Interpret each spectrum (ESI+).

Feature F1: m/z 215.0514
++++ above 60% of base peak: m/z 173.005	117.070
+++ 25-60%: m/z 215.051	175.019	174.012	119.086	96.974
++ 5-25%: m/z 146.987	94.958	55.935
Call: Reads as iron adduct ion (FeC12H15+). Estimated probability 0.54.

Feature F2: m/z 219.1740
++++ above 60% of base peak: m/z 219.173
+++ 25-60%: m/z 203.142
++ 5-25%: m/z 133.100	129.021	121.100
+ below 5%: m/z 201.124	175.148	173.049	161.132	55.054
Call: Tentative composition C15H23O+. This spectrum alone may not be enough to confirm it. Estimated probability 0.83.
Assigned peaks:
55.054: C4H7+
121.100: C9H13+ (C6H10O lost)
133.100: C10H13+ (C5H10O lost)
161.132: C12H17+ (C3H6O lost)
175.148: C13H19+ (C2H4O lost)
203.142: C14H19O+ (CH4 lost)
219.173: C15H23O+ (precursor)
Candidates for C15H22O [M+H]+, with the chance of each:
3,5-Di-tert-butylbenzaldehyde, CC(C)(C)c1cc(C=O)cc(C(C)(C)C)c1: 22%
other: 78%

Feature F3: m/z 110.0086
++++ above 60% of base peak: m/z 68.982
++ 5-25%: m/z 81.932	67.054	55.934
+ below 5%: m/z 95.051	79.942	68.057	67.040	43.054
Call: Likely inorganic or metal-containing ion. Estimated probability 0.80.

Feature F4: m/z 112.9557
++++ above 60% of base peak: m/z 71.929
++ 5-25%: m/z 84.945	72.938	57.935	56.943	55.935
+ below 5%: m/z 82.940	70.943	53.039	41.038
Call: Likely inorganic or metal-containing ion. Estimated probability 0.80.

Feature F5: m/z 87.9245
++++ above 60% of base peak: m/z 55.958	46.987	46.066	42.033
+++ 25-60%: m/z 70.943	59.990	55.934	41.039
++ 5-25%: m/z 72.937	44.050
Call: No confident match or formula.

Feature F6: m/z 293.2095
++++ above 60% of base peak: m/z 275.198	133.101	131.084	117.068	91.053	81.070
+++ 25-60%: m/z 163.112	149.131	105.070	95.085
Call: Mass differences fit H2O to 275.198. By mass alone: 163.112 C11H15O+, 133.101 C10H13+, 105.070 C8H9+, 95.085 C7H11+, 81.070 C6H9+.

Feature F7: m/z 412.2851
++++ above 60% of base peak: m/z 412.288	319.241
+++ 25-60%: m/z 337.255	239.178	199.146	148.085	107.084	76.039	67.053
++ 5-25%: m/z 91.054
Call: By mass alone: 91.054 C7H7+, 76.039 C2H6NO2+, 67.053 C5H7+. Commonly read as 91.054 (benzyl or tropylium), though other structures fit.

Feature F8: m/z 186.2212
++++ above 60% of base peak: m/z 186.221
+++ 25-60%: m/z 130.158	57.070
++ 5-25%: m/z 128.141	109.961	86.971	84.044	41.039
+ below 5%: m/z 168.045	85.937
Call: Tentative composition C12H28N+. This spectrum alone may not be enough to confirm it. Estimated probability 0.84.
Assigned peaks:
41.039: C3H5+
57.070: C4H9+
130.158: C8H20N+ (C4H8 lost)
186.221: C12H28N+ (precursor)

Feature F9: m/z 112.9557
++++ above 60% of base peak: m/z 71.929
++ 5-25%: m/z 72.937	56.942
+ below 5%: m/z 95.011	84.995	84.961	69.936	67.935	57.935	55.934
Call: Likely inorganic or metal-containing ion. Estimated probability 0.80.

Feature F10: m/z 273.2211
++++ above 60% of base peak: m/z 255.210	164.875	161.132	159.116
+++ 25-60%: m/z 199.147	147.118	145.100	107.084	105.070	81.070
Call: The ion is C19H29O+. Estimated probability 1.00.
Assigned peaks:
81.070: C6H9+
105.070: C8H9+
145.100: C11H13+
159.116: C12H15+
161.132: C12H17+
199.147: C15H19+ (C4H10O lost)
255.210: C19H27+ (H2O lost)

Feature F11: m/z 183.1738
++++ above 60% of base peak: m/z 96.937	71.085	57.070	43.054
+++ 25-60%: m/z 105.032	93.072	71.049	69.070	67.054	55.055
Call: [M+H-H2O]+ of C12H24O2; a weak lead is Dodecanoic acid, CCCCCCCCCCCC(=O)O or something close to it. Estimated probability 0.69.
Assigned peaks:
43.054: C3H7+
55.055: C4H7+
57.070: C4H9+
67.054: C5H7+
69.070: C5H9+
71.049: C4H7O+
71.085: C5H11+
Candidates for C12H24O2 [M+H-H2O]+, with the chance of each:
Dodecanoic acid, CCCCCCCCCCCC(=O)O: 69%
Octyl butyrate, CCCCCCCCOC(=O)CCC: 6%
Octyl isobutyrate, CCCCCCCCOC(=O)C(C)C: 4%
other: 21%

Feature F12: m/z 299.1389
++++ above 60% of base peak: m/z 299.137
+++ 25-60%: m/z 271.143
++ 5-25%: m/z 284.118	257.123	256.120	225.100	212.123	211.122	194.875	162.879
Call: Tentative composition C17H19N2O3+.

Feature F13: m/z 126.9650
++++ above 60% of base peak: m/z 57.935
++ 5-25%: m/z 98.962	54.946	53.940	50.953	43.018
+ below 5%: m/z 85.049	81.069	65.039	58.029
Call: Likely inorganic or metal-containing ion. Estimated probability 0.80.

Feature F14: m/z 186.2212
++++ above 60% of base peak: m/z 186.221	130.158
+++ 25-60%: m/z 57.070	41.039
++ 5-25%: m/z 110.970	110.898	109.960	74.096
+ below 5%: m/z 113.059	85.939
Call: Tentative composition C12H28N+. This spectrum alone may not be enough to confirm it. Estimated probability 0.80.
Assigned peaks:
41.039: C3H5+
57.070: C4H9+
74.096: C4H12N+
130.158: C8H20N+ (C4H8 lost)
186.221: C12H28N+ (precursor)

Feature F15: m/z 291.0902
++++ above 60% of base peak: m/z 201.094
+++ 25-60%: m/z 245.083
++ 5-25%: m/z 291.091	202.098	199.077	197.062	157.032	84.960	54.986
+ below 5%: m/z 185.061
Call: Ranked ion formulas (unconfirmed): C12H19O6S+ (49% of fragment height). Mass differences fit CH2O2 to 245.083.

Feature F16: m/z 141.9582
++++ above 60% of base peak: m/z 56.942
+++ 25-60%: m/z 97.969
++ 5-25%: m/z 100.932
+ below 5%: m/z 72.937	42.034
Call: Likely inorganic or metal-containing ion. Estimated probability 0.80.

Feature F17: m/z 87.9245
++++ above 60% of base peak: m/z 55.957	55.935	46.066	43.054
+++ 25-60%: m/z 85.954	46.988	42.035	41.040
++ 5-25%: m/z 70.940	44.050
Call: No confident match or formula.

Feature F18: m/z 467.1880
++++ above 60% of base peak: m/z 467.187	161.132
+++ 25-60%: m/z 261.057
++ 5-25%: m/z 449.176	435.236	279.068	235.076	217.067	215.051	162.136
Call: Mass differences fit H2O to 449.176. By mass alone: 161.132 C12H17+.

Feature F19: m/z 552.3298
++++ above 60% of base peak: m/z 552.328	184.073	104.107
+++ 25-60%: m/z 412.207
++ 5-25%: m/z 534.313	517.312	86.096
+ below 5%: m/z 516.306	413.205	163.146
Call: A weak lead: LPC 18:2;O2, C26H50NO9P, [M+H]+. Estimated probability 0.72.
Assigned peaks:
86.096: C5H12N+
104.107: C5H14NO+
184.073: C5H15NO4P+
412.207: C17H35NO8P+
516.306: C26H47NO7P+ (2 H2O lost)
552.328: C26H51NO9P+ (precursor)

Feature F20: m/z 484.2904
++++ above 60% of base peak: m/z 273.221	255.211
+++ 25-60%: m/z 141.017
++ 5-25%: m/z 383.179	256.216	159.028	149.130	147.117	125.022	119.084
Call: Likely Androsterone glucuronide, CC12CCC3C(CCC4CC(OC5OC(C(=O)O)C(O)C(O)C5O)CCC43C)C1CCC2=O or a close isomer (C25H38O8, [M+NH4]+). Likely class: Steroids and steroid derivatives. Estimated probability 0.71.
Assigned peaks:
141.017: C6H5O4+
147.117: C11H15+
159.028: C6H7O5+
255.211: C19H27+
273.221: C19H29O+
Candidates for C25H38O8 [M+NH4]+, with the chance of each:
Androsterone glucuronide, CC12CCC3C(CCC4CC(OC5OC(C(=O)O)C(O)C(O)C5O)CCC43C)C1CCC2=O: 71%
5alpha-dihydrotestosterone 17-O-(beta-glucuronate), CC12CCC(=O)CC1CCC1C2CCC2(C)C(OC3OC(C(=O)O)C(O)C(O)C3O)CCC12: 5%
other: 24%

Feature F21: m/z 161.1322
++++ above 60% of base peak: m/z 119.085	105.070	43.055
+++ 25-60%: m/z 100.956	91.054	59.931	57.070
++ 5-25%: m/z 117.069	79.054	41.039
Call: Tentative composition C12H17+. Estimated probability 0.87.
Assigned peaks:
41.039: C3H5+
43.055: C3H7+
57.070: C4H9+
79.054: C6H7+ (C6H10 lost)
91.054: C7H7+ (C5H10 lost)
105.070: C8H9+ (C4H8 lost)
117.069: C9H9+ (C3H8 lost)
119.085: C9H11+ (C3H6 lost)

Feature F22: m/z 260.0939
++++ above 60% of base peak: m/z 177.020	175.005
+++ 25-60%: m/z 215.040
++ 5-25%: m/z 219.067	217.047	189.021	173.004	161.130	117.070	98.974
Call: Likely metal adduct ion. Estimated probability 0.55.

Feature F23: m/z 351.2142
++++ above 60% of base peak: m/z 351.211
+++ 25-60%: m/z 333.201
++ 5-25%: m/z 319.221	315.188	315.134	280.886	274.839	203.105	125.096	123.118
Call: By mass alone: 125.096 C8H13O+.

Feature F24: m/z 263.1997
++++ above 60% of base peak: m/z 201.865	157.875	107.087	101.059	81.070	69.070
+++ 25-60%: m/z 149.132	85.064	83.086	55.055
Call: Tentative composition C17H27O2+. Estimated probability 0.85.
Assigned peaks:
55.055: C4H7+
69.070: C5H9+
81.070: C6H9+
83.086: C6H11+
85.064: C5H9O+
101.059: C5H9O2+
149.132: C11H17+

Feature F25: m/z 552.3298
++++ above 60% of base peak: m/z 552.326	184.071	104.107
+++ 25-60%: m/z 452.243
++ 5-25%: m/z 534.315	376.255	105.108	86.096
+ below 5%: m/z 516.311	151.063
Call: By mass alone: 104.107 C5H14NO+, 86.096 C5H12N+. Commonly read as 104.107 (choline), though other structures fit.

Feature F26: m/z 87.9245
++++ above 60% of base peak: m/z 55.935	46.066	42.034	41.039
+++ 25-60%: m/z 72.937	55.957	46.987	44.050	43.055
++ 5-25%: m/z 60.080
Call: Unknown.

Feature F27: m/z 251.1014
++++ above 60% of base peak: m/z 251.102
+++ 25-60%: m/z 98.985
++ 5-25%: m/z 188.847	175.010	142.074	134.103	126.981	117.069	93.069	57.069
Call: By mass alone: 93.069 C7H9+, 57.069 C4H9+.

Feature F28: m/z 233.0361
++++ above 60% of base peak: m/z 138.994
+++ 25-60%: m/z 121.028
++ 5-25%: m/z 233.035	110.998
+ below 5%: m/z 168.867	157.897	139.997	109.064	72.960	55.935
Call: Likely formula C13H9ClO2 ([M+H]+, ion C13H10ClO2+). This spectrum alone may not be enough to confirm it. Estimated probability 0.70.
Assigned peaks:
110.998: C6H4Cl+
121.028: C7H5O2+
138.994: C7H4ClO+ (C6H6O lost)
233.035: C13H10ClO2+ (precursor)

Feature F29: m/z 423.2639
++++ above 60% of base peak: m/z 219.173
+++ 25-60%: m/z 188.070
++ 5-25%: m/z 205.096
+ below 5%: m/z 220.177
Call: [M+H]+ of C26H34N2O3, probably CC(C)(C)c1cc(CNC(Cc2c[nH]c3ccccc23)C(=O)O)cc(C(C)(C)C)c1O. Likely class: Carboxylic acids and derivatives. Estimated probability 0.74.
Assigned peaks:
188.070: C11H10NO2+ from *C(Cc1c[nH]c2ccccc12)C(=O)O
205.096: C11H13N2O2+ from *NC(Cc1c[nH]c2ccccc12)C(=O)O
219.173: C15H23O+ from *Cc1cc(C(C)(C)C)c(O)c(C(C)(C)C)c1
Candidates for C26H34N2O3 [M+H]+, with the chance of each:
CC(C)(C)c1cc(CNC(Cc2c[nH]c3ccccc23)C(=O)O)cc(C(C)(C)C)c1O: 74%
other: 26%

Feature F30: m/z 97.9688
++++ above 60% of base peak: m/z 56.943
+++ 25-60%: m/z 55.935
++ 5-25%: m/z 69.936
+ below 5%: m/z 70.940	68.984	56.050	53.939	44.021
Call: Likely inorganic or metal-containing ion. Estimated probability 0.80.

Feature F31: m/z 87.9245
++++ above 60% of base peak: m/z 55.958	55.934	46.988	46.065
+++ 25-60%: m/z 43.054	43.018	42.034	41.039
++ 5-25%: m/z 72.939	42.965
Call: No confident match or formula.

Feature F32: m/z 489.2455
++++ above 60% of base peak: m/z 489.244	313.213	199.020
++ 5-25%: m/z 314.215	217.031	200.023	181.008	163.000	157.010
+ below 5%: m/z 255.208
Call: The ion is C25H38NaO8+. Likely class: Steroids and steroid derivatives. Estimated probability 1.00.
Assigned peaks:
157.010: C4H6NaO5+
163.000: C6H4NaO4+
217.031: C6H10NaO7+
313.213: C19H30NaO2+
489.244: C25H38NaO8+ (precursor)

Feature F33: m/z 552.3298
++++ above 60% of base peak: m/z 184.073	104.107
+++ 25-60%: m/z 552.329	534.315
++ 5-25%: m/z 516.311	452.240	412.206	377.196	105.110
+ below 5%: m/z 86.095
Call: A weak lead: LPC 18:2;O2, C26H50NO9P, [M+H]+. Estimated probability 0.73.
Assigned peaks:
86.095: C5H12N+
104.107: C5H14NO+
184.073: C5H15NO4P+
452.240: C20H39NO8P+
552.329: C26H51NO9P+ (precursor)

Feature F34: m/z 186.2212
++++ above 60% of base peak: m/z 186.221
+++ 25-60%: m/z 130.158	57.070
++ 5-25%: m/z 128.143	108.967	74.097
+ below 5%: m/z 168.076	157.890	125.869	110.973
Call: Tentative composition C12H28N+. This spectrum alone may not be enough to confirm it. Estimated probability 0.54.
Assigned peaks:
57.070: C4H9+
74.097: C4H12N+
128.143: C8H18N+ (C4H10 lost)
130.158: C8H20N+ (C4H8 lost)
186.221: C12H28N+ (precursor)

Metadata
Sample origin: Homo sapiens
MS platform: 6545 Q-TOF LC/MS
Study: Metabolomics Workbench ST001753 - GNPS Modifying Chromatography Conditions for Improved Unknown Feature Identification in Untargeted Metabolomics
Tags: GNPS
